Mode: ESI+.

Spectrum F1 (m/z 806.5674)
184.071[698]
622.538[209] (C38H72NO5+)
623.549[68]
745.708[122]
746.550[999] (C44H77NO6P+)
747.519[362] (C43H74NO7P+•)
Call: Likely formula C46H80NO8P ([M+H]+, ion C46H81NO8P+). Observed at 17.8 min.

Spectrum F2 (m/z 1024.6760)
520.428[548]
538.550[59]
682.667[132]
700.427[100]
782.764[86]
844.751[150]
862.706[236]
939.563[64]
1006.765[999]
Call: Tentative composition C52H98NO18+. This scan alone may not settle the call. Some main peaks are unassigned, so the spectrum may be mixed. Observed at 17.9 min.

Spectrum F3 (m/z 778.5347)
146.982[713] (C2H5NaO4P+)
184.073[174]
313.274[49] (C19H37O3+)
463.222[52] (C23H37NaO6P+)
573.488[307] (C37H65O4+)
595.470[999]
719.463[158] (C39H69NaO8P+)
Call: Tentative composition C42H78NNaO8P+. Likely class: Glycerophospholipids. Observed at 18.1 min.

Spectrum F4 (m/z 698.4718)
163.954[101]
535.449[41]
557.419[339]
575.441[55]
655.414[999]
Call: The ion is C36H70NNaO8P+. This scan alone may not settle the call. Observed at 18.1 min.

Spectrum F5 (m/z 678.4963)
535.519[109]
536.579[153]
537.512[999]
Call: Likely inorganic or metal-containing ion. This scan alone may not settle the call. Observed at 18.1 min.

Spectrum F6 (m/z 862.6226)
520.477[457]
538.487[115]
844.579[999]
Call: The ion is C46H88NO13+. This scan alone may not settle the call. Some main peaks are unassigned, so the spectrum may be mixed. Observed at 18.3 min.

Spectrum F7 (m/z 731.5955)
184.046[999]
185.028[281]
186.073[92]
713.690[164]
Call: Tentative composition C41H82N2O6P+. What was isolated is the M+2 isotope of that ion. Observed at 18.7 min.

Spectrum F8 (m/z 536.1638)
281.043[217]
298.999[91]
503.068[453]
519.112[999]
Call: Likely siloxane background ion. This scan alone may not settle the call. Observed at 18.7 min.

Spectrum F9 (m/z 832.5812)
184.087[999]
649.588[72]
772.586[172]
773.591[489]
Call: Tentative composition C48H83NO8P+. This scan alone may not settle the call. Observed at 18.9 min.

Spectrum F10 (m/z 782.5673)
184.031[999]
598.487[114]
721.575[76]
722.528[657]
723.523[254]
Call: Probably PC 36:4, C44H80NO8P, as [M+H]+. Observed at 19.4 min.

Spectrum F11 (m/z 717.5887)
184.053[999]
575.725[100]
576.529[929]
593.636[83] (C39H81N2O+)
699.616[117]
Call: Tentative composition C40H82N2O6P+. Observed at 19.5 min.

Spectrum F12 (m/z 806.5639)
146.982[481] (C2H5NaO4P+)
184.073[72]
601.518[268]
623.501[999]
747.493[469] (C41H73NaO8P+)
806.567[243] (C44H82NNaO8P+ (precursor))
Call: Probably PC 36:3, C44H82NO8P, as [M+Na]+. Observed at 19.7 min.

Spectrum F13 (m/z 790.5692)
146.982[132] (C2H5NaO4P+)
585.524[143] (C39H69O3+)
605.550[85] (C39H73O4+)
607.506[351]
731.498[999] (C41H73NaO7P+)
790.573[191] (C44H82NNaO7P+ (precursor))
Call: Likely formula C44H82NO7P ([M+Na]+, ion C44H82NNaO7P+). Likely class: Glycerophospholipids. Observed at 20.1 min.

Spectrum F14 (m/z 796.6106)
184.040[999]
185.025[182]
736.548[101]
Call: Tentative composition C46H85NO7P+. What was isolated is the M+2 isotope of that ion. Observed at 20.2 min.

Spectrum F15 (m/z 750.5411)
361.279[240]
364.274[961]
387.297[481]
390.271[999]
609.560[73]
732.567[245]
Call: Tentative composition C43H77NO7P+. Observed at 20.3 min.

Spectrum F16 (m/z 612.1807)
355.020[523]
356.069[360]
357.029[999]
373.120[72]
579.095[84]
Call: Likely siloxane background ion. This scan alone may not settle the call. Observed at 20.6 min.

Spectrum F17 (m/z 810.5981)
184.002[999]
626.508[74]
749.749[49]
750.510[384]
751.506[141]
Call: Probably PC 38:4, C46H84NO8P, as [M+H]+. This scan alone may not settle the call. Observed at 20.6 min.

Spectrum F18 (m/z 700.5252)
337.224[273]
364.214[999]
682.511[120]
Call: Tentative composition C39H75NO7P+. This scan alone may not settle the call. Observed at 20.6 min.

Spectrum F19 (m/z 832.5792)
146.982[397] (C2H5NaO4P+)
341.305[63] (C21H41O3+)
489.238[53] (C25H39NaO6P+)
627.534[150]
649.516[999]
773.508[152] (C43H75NaO8P+)
Call: A weak lead: PC 38:4, C46H84NO8P, [M+Na]+. Observed at 20.8 min.

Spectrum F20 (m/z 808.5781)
146.982[534] (C2H5NaO4P+)
184.073[410]
603.535[312] (C39H71O4+)
625.516[999]
749.509[655] (C41H75NaO8P+)
808.583[426] (C44H84NNaO8P+ (precursor))
Call: Tentative composition C44H84NNaO8P+. Likely class: Glycerophospholipids. Observed at 21.2 min.

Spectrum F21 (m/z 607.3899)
439.203[284] (C26H32O4P+)
495.266[999] (C30H40O4P+)
551.328[191] (C34H48O4P+)
Call: Likely formula C38H55O4P ([M+H]+, ion C38H56O4P+). Likely class: Organic phosphoric acids and derivatives. Observed at 21.3 min.
Structure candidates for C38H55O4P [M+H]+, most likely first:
CC(C)(C)c1ccc(OP(=O)(Oc2ccc(C(C)(C)C)cc2C(C)(C)C)Oc2ccc(C(C)(C)C)cc2C(C)(C)C)cc1 (in silico) (0.16)
(2-tert-butylphenyl) bis(2,4-ditert-butylphenyl) phosphate, CC(C)(C)c1ccc(OP(=O)(Oc2ccccc2C(C)(C)C)Oc2ccc(C(C)(C)C)cc2C(C)(C)C)c(C(C)(C)C)c1 (0.04)
not listed (0.80)

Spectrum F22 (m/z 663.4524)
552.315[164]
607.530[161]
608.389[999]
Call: The ion is C42H64O4P+. This scan alone may not settle the call. Some main peaks are unassigned, so the spectrum may be mixed. Observed at 21.3 min.

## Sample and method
Sample origin: Homo sapiens
Acquired on: LTQ Velos ETD
Sample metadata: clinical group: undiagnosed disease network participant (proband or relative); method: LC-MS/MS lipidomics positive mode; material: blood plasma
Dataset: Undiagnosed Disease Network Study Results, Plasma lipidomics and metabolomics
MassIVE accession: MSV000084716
